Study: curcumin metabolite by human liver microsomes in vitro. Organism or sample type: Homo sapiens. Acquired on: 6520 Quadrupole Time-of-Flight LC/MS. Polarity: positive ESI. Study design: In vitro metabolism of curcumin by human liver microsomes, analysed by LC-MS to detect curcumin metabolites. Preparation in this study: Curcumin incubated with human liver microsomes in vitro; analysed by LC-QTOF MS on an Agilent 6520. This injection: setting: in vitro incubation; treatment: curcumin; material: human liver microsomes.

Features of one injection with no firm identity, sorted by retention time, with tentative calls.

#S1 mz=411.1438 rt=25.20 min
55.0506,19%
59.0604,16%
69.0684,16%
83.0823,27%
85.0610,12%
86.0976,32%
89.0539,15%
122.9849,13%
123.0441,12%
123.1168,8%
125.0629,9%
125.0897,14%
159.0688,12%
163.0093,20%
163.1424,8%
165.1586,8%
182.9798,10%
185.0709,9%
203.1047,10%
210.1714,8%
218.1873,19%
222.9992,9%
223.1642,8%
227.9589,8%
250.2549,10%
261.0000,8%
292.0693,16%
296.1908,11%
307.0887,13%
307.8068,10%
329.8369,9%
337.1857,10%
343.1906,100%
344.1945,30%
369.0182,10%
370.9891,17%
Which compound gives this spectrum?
Fragments with one fitting formula: 123.1168 C9H15+, 123.0441 C7H7O2+, 59.0604 C2H7N2+.

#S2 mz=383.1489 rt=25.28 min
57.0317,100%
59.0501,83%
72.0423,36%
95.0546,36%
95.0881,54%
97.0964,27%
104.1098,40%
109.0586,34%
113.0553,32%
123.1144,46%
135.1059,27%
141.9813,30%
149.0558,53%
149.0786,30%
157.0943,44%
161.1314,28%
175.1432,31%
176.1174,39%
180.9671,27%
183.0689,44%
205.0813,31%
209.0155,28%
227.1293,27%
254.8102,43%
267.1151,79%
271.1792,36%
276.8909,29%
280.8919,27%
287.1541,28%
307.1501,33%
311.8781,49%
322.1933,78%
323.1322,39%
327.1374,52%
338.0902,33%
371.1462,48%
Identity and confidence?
Mass differences fit C2H7N to 338.0902. Fragments with one fitting formula: 161.1314 C12H17+.

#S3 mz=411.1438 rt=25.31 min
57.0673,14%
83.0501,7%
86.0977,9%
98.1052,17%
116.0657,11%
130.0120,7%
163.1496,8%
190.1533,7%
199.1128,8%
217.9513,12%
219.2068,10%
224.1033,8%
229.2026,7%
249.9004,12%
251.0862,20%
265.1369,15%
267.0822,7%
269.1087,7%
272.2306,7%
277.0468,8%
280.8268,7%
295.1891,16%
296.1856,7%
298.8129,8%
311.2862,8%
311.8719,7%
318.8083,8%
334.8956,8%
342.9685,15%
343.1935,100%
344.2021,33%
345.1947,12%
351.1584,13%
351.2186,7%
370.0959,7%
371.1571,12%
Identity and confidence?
Best ion formula, uncertain: C23H23O7+. Some main peaks are unassigned, so the spectrum may be mixed.

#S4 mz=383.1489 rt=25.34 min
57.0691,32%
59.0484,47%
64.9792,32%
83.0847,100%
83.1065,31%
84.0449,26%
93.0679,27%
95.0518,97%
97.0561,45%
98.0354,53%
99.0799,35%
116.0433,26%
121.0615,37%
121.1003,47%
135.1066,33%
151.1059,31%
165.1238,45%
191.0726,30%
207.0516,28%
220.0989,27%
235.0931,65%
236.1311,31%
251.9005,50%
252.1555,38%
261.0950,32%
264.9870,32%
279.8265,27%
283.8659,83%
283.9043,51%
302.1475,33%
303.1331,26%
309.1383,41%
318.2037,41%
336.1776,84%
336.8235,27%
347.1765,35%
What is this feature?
Best ion formula, uncertain: C22H23O6+. Some main peaks are unassigned, so the spectrum may be mixed.

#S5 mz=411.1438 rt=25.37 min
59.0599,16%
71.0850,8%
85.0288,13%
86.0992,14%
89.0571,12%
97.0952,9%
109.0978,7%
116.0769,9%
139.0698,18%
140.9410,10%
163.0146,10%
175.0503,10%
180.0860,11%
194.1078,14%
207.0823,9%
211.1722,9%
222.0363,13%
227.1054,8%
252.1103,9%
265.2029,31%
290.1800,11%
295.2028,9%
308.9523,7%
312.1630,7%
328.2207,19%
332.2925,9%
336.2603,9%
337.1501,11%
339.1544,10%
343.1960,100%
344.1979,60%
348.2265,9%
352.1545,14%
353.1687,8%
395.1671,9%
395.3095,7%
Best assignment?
Fragments with one fitting formula: 85.0288 C4H5O2+, 71.0850 C5H11+, 59.0599 C2H7N2+.

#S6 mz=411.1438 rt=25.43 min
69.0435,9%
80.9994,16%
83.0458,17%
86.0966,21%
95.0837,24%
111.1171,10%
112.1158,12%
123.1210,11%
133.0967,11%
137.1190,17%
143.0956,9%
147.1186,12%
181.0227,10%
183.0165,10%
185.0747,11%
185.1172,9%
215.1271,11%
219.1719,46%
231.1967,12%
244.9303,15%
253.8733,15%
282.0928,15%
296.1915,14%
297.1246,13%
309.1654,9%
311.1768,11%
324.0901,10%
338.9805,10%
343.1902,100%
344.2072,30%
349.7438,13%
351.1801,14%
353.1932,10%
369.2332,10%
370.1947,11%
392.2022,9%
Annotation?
Fragments with one fitting formula: 133.0967 C5H13N2O2+, 111.1171 C8H15+, 86.0966 C5H12N+.

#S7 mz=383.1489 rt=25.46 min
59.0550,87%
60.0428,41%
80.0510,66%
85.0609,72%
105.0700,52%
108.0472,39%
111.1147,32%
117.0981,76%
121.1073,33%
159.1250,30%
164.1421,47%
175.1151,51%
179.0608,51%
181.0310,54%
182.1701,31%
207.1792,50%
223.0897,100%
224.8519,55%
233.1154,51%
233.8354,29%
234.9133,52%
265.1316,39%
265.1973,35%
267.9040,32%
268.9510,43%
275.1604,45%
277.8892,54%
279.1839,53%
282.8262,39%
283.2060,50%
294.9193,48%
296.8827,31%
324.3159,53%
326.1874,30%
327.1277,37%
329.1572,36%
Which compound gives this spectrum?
Best ion formula, uncertain: C22H23O6+. Some main peaks are unassigned, so the spectrum may be mixed.

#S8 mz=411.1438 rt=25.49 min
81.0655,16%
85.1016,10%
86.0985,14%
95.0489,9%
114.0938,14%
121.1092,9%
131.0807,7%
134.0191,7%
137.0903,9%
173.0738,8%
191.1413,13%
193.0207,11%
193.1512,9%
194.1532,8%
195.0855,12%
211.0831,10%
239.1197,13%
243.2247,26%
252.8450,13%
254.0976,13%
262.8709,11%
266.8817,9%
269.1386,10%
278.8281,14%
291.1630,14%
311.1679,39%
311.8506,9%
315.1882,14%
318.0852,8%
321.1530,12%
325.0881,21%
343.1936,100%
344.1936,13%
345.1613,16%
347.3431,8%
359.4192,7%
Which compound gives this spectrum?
Fragments with one fitting formula: 131.0807 C5H11N2O2+, 85.1016 C6H13+.

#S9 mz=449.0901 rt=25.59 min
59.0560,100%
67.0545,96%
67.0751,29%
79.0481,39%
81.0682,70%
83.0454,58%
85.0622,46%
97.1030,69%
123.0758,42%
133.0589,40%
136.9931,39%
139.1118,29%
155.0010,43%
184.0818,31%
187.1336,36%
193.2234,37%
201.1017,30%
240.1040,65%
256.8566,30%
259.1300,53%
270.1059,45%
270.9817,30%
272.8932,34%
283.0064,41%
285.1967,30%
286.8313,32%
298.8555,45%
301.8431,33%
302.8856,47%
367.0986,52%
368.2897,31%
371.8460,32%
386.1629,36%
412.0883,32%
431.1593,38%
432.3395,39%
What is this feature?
Fragments with one fitting formula: 139.1118 C9H15O+, 67.0545 C5H7+.

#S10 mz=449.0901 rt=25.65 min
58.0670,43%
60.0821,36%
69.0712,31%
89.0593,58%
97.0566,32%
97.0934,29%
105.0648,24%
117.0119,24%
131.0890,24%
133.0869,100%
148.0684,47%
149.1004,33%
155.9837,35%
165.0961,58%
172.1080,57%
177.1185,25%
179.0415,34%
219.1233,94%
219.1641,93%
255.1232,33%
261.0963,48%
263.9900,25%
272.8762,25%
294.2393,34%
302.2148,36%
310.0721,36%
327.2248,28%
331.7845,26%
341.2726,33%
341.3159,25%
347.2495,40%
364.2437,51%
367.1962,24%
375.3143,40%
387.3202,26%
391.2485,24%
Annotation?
Fragments with one fitting formula: 105.0648 C3H9N2O2+, 89.0593 C4H9O2+.

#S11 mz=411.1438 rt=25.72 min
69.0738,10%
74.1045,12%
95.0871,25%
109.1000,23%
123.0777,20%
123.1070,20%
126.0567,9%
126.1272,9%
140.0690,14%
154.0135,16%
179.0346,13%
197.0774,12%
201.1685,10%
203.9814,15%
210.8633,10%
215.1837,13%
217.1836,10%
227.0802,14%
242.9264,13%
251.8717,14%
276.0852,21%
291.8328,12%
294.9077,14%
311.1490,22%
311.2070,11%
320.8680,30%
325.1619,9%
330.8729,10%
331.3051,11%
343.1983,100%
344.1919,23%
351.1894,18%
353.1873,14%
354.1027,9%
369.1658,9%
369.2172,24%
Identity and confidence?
Fragments with one fitting formula: 154.0135 C6H4NO4+, 126.1272 C8H16N+, 109.1000 C8H13+.

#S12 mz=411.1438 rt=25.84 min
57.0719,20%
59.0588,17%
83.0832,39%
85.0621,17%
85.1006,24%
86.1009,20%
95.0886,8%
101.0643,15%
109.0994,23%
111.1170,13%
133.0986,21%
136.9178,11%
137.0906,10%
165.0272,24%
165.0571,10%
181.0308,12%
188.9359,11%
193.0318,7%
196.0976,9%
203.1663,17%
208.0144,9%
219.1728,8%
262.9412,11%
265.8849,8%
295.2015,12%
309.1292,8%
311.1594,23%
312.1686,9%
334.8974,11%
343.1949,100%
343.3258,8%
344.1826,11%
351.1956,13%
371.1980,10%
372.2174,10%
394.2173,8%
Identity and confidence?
Fragments with one fitting formula: 111.1170 C8H15+, 85.1006 C6H13+.

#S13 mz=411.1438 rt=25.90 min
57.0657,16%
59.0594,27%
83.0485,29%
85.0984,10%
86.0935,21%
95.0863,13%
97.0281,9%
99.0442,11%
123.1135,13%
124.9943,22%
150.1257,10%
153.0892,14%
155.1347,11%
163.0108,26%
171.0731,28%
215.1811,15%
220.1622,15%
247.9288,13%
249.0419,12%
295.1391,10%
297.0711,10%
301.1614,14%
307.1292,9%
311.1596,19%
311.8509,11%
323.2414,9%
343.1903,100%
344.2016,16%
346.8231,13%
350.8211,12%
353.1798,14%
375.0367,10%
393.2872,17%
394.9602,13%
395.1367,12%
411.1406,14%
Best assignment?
Fragments with one fitting formula: 99.0442 C5H7O2+, 95.0863 C7H11+, 59.0594 C2H7N2+.

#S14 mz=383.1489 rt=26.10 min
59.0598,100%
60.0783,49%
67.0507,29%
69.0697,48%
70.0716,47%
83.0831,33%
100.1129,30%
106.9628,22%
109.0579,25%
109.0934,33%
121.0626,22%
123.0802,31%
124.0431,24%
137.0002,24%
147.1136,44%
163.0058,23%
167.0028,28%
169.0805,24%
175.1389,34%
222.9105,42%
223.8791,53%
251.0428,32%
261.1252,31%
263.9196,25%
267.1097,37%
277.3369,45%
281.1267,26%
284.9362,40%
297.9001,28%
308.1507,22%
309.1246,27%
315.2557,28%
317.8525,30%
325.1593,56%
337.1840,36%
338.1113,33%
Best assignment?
Fragments with one fitting formula: 69.0697 C5H9+, 59.0598 C2H7N2+.

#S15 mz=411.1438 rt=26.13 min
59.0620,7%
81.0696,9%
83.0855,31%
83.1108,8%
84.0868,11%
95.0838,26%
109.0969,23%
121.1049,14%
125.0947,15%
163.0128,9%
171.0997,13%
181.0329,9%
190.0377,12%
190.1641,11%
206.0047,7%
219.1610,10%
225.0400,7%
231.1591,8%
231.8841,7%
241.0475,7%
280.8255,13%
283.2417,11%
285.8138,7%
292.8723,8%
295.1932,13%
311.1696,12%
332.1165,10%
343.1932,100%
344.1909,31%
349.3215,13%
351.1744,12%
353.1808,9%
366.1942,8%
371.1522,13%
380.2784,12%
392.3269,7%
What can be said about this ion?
Fragments with one fitting formula: 83.0855 C6H11+, 81.0696 C6H9+.

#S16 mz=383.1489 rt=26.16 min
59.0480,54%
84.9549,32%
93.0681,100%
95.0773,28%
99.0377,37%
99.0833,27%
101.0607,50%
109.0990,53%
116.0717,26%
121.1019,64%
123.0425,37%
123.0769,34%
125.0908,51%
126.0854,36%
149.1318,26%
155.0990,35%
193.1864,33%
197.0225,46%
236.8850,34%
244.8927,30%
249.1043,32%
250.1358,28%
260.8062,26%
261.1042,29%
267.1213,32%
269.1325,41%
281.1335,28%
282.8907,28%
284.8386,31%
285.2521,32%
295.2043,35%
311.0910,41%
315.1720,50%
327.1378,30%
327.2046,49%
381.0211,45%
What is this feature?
Fragments with one fitting formula: 149.1318 C11H17+, 59.0480 C3H7O+.
